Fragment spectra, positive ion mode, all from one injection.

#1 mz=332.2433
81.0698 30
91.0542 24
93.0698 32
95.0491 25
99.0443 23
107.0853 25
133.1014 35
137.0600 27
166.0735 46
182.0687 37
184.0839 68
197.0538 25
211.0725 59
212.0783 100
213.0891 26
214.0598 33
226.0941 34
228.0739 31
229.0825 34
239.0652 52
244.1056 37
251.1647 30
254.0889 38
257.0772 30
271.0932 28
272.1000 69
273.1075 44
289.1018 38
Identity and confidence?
Best ion formula, uncertain: C17H34NO5+. This scan alone may not settle the call. Elutes at 4.2 min.

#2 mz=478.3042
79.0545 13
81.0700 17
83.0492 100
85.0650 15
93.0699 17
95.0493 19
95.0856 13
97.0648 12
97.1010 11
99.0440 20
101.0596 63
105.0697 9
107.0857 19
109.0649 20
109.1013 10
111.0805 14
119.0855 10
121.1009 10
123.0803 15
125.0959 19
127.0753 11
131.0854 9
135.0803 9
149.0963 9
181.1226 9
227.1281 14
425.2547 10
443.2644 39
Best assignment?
Low-mass fragments fit 125.0959 C8H13O+, 109.0649 C7H9O+, 107.0857 C8H11+, 101.0596 C5H9O2+, 99.0440 C5H7O2+, 95.0493 C6H7O+, 83.0492 C5H7O+, 81.0700 C6H9+. Elutes at 4.3 min.

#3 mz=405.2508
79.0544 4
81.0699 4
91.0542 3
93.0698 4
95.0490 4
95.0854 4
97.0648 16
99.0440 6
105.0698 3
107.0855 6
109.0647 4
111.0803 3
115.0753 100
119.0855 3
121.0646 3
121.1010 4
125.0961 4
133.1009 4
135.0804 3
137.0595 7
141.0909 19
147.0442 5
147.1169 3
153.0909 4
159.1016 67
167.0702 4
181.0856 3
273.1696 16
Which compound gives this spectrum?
Best ion formula, uncertain: C24H34N2NaO2+. This ion alone may not settle the call. Confidence 0.74. Elutes at 4.3 min.

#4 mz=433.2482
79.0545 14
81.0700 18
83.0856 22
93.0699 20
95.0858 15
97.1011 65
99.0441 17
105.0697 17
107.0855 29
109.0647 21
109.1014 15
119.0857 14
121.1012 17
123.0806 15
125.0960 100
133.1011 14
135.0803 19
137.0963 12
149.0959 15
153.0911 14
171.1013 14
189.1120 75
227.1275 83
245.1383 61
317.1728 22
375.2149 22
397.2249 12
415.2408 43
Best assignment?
Low-mass fragments fit 135.0803 C9H11O+, 125.0960 C8H13O+, 109.0647 C7H9O+, 107.0855 C8H11+, 97.1011 C7H13+, 93.0699 C7H9+, 83.0856 C6H11+, 81.0700 C6H9+. Ranked ion formulas (unconfirmed): C19H37N4O5S+ (86% of fragment height). The first would be C19H36N4O5S as [M+H]+. Elutes at 4.3 min.

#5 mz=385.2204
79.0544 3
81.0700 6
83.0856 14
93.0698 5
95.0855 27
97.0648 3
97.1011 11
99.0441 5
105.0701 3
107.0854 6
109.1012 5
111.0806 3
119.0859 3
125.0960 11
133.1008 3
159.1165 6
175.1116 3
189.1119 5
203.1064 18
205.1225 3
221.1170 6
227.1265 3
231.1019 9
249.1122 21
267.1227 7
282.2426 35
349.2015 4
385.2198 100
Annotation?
Best ion formula, uncertain: C20H33O7+. This scan alone may not settle the call. Confidence 0.52. Elutes at 4.3 min.

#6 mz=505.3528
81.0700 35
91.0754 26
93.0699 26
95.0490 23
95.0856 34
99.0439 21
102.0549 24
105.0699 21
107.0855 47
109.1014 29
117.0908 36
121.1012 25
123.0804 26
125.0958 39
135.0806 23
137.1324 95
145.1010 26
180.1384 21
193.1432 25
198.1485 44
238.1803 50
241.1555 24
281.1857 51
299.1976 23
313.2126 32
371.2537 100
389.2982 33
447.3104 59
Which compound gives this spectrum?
Low-mass fragments fit 137.1324 C10H17+, 125.0958 C8H13O+, 117.0908 C6H13O2+, 109.1014 C8H13+, 107.0855 C8H11+, 95.0856 C7H11+, 91.0754 C4H11O2+, 81.0700 C6H9+. Elutes at 4.4 min.

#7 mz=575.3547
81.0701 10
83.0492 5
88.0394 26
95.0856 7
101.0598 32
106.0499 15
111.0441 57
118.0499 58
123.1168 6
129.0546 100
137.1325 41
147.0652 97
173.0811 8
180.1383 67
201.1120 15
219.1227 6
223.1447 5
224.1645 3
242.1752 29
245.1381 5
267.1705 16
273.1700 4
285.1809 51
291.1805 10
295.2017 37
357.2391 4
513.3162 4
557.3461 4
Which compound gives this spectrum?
Likely formula C28H50N2O10 ([M+H]+, ion C28H51N2O10+). Confidence 0.81. Elutes at 4.5 min.

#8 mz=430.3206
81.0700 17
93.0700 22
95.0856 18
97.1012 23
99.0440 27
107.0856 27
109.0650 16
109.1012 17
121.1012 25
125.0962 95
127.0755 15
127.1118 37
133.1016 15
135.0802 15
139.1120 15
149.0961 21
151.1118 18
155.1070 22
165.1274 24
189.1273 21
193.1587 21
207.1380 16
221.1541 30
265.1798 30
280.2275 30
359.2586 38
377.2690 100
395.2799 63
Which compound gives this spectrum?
Low-mass fragments fit 165.1274 C11H17O+, 127.1118 C8H15O+, 125.0962 C8H13O+, 121.1012 C9H13+, 107.0856 C8H11+, 99.0440 C5H7O2+, 97.1012 C7H13+, 93.0700 C7H9+. Elutes at 4.5 min.

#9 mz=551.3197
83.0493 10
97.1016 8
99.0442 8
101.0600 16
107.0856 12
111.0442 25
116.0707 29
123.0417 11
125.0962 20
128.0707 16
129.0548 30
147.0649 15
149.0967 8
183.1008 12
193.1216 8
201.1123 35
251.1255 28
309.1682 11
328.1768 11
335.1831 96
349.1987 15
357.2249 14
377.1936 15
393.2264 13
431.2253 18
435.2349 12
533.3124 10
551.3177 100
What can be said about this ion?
Best ion formula, uncertain: C28H48NaO9+. This scan alone may not settle the call. Confidence 0.74. Elutes at 4.5 min.

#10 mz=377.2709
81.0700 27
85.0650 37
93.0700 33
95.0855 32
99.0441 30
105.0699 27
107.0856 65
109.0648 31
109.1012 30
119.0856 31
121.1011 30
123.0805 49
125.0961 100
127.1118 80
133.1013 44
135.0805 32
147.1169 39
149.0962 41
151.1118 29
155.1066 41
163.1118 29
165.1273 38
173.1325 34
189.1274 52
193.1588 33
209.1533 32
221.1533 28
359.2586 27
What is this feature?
Low-mass fragments fit 155.1066 C9H15O2+, 149.0962 C10H13O+, 147.1169 C11H15+, 133.1013 C10H13+, 127.1118 C8H15O+, 125.0961 C8H13O+, 123.0805 C8H11O+, 107.0856 C8H11+. Ranked ion formulas (unconfirmed): C20H41O4S+ (96% of fragment height). The first would be C20H40O4S as [M+H]+. Elutes at 4.5 min.

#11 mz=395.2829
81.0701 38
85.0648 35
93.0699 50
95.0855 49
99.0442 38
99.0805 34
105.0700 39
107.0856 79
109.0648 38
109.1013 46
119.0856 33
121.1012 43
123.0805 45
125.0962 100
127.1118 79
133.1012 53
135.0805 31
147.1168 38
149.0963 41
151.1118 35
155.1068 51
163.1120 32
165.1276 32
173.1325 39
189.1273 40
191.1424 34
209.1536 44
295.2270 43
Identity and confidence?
Low-mass fragments fit 155.1068 C9H15O2+, 133.1012 C10H13+, 127.1118 C8H15O+, 125.0962 C8H13O+, 109.1013 C8H13+, 107.0856 C8H11+, 95.0855 C7H11+, 93.0699 C7H9+. Ranked ion formulas (unconfirmed): C20H43O5S+ (100% of fragment height). Elutes at 4.6 min.

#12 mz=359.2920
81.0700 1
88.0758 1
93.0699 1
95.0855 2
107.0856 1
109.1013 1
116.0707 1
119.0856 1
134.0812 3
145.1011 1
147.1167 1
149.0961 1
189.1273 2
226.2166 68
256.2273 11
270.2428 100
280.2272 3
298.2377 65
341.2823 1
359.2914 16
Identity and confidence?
Best ion formula, uncertain: C19H39N2O4+. Confidence 0.51. Elutes at 4.6 min.
Possible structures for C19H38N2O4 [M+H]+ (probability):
  CCCCCCCCCCCC(=O)NCCN(CCO)CCC(=O)O (20%)
  CCCCCCCCCCCC(=O)NCCN(CCO)C(C)C(=O)O (6%)
  none of these (74%)

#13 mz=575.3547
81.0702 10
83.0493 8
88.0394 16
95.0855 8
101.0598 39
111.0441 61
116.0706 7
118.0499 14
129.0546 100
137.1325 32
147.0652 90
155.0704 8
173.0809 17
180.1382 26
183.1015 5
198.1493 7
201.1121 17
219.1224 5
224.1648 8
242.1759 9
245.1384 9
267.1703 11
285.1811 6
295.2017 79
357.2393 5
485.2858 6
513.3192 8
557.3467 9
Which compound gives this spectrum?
Likely formula C28H50N2O10 ([M+H]+, ion C28H51N2O10+). Confidence 0.80. Elutes at 4.6 min.

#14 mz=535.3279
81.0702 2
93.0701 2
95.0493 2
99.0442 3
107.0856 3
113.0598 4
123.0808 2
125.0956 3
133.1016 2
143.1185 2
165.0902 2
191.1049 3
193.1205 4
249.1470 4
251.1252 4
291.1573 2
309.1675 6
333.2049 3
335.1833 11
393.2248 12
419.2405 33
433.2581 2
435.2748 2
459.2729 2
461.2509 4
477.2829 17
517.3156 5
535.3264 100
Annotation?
Low-mass fragments fit 143.1185 C7H15N2O+, 125.0956 C8H13O+, 123.0808 C8H11O+, 113.0598 C6H9O2+, 107.0856 C8H11+, 99.0442 C5H7O2+, 95.0493 C6H7O+, 81.0702 C6H9+. Elutes at 4.6 min.

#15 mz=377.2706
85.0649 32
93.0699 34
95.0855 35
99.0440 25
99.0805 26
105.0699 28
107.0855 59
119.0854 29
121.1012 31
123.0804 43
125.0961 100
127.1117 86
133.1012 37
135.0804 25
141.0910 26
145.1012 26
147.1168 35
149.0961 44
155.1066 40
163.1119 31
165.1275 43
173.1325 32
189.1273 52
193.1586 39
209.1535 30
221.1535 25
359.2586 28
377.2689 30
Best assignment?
Ranked ion formulas (unconfirmed): C20H41O4S+ (96% of fragment height). The first would be C20H40O4S as [M+H]+. Assuming C20H41O4S+: assigned ions: 127.1117 C8H15O+, 125.0961 C8H13O+, 107.0855 C8H11+. Elutes at 4.6 min.

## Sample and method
Species named by the depositors: Homo sapiens
Acquired on: Q Exactive
This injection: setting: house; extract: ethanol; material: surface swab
Title: Homechem LCMS data
Repository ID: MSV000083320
